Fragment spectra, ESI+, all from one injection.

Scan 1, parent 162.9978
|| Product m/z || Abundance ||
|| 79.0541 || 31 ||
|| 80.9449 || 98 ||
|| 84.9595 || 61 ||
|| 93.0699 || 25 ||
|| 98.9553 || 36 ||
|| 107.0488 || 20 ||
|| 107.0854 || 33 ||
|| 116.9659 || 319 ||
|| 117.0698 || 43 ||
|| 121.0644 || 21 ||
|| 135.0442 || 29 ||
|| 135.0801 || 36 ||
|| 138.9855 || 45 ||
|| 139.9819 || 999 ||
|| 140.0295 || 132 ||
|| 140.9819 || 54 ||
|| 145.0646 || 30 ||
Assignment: Reads as inorganic or metal-containing ion. A better scan would help confirm this. RT = 1.2 min

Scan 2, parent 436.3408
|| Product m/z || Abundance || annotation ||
|| 57.0701 || 130 || C4H9+ ||
|| 71.0856 || 179 || C5H11+ ||
|| 118.9593 || 26 ||  ||
|| 133.1328 || 32 ||  ||
|| 149.0232 || 999 || C8H5O3+ ||
|| 150.0261 || 28 ||  ||
|| 153.9940 || 25 ||  ||
|| 167.0338 || 167 || C8H7O4+ ||
|| 240.8909 || 30 ||  ||
|| 252.8840 || 28 ||  ||
|| 381.3260 || 32 ||  ||
|| 419.0446 || 31 ||  ||
Assignment: Likely formula C26H42O4 ([M+NH4]+, ion C26H46NO4+). Class: Benzene and substituted derivatives. RT = 1.2 min.
Candidates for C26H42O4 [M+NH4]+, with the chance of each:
  11% Dinonyl phthalate, CCCCCCCCCOC(=O)c1ccccc1C(=O)OCCCCCCCCC
  5% Octyl decyl phthalate, CCCCCCCCCCOC(=O)c1ccccc1C(=O)OCCCCCCCC
  4% 1-O-heptyl 2-O-undecyl benzene-1,2-dicarboxylate, CCCCCCCCCCCOC(=O)c1ccccc1C(=O)OCCCCCCC
  3% bis(2-ethylheptyl) benzene-1,2-dicarboxylate, CCCCCC(CC)COC(=O)c1ccccc1C(=O)OCC(CC)CCCCC
  77% none of these

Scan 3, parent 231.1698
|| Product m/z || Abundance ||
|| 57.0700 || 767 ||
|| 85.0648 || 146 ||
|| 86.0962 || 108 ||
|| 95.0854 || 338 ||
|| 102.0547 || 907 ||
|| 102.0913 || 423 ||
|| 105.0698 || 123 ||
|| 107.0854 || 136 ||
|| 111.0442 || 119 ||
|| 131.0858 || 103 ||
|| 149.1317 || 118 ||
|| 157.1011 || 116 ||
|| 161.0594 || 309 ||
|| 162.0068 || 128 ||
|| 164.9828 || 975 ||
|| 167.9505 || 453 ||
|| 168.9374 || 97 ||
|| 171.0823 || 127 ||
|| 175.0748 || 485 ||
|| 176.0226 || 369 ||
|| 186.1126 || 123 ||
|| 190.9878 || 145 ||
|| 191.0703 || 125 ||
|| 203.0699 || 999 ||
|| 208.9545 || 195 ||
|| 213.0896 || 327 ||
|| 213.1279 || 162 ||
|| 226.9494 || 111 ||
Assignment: The ion is C11H23N2O3+. A better scan would help confirm this. RT = 1.2 min

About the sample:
Mass spectrometer: Q Exactive
Method: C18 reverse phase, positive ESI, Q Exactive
Run type: pooled QC
Dataset: Chemical and Genetic Fungal Diversity
